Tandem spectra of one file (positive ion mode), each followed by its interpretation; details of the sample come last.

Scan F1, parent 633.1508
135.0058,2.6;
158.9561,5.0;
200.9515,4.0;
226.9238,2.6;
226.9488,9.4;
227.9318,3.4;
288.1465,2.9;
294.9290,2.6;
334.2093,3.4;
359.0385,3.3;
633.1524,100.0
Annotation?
Likely siloxane background ion. A better scan would help confirm this. Elutes at 8.2 min.

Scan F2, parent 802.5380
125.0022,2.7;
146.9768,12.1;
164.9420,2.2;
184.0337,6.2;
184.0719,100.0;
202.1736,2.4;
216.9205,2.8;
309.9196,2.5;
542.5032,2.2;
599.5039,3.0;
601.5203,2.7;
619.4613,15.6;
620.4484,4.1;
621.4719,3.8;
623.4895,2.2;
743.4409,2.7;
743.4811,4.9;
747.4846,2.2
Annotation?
Ion formula probably C44H78NNaO8P+. Likely class: Glycerophospholipids. A better scan would help confirm this. Elutes at 7.4 min.

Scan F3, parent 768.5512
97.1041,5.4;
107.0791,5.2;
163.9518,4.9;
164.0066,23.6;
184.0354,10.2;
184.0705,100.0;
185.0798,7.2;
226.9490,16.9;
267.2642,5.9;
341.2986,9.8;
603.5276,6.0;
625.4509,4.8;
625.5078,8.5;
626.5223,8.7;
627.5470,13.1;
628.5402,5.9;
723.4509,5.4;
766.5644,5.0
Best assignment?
Composition C43H79NO8P+; not identified further. Elutes at 7.9 min.

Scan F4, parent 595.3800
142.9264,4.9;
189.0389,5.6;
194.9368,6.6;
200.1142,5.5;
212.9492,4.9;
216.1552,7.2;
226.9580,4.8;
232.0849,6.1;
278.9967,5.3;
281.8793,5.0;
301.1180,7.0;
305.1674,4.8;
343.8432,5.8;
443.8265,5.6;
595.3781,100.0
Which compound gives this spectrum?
Composition C31H56NaO9+; not identified further. Another ion of the same compound would help confirm this. Elutes at 6.5 min.

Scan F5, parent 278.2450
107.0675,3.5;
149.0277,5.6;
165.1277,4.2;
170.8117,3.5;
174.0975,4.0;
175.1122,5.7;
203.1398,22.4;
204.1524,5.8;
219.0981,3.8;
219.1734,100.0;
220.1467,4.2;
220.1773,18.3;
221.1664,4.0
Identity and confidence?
Ion formula probably C18H32NO+. Elutes at 4.4 min.
Peak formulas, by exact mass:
- m/z 219.1734 C15H23O+ loss of C3H9N
- m/z 165.1277 C11H17O+

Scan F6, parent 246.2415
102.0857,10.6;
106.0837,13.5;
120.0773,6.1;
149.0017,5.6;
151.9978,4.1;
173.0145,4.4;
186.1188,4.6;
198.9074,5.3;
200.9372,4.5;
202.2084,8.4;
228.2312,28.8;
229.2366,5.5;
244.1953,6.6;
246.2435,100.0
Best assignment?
Ion formula probably C14H32NO2+. Elutes at 4.2 min.

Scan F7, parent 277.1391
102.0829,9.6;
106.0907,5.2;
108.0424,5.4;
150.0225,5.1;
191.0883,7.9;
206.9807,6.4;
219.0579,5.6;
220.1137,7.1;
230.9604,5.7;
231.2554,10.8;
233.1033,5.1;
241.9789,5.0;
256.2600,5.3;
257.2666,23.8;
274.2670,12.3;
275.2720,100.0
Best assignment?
Composition C14H22NaO4+; not identified further. Another ion of the same compound would help confirm this. Some main peaks are unassigned, so the spectrum may be mixed. Elutes at 4.8 min.

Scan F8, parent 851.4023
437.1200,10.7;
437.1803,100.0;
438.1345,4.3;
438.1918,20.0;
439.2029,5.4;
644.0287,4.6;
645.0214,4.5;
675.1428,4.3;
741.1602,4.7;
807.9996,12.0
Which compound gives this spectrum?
Ion formula probably C48H60NaO12+. A better scan would help confirm this. Elutes at 5.4 min.
Possible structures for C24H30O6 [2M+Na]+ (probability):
- Eplerenone, COC(=O)C1CC2=CC(=O)CCC2(C)C23OC2CC2(C)C(CCC24CCC(=O)O4)C13, p=0.30
- none of these, p=0.70

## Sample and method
Mass spectrometer: maXis
Sample: run type: blank; method: positive mode LC-MS/MS, maXis
Title: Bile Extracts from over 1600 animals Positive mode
Keywords: Bile Acids, Animals, Bile Salts
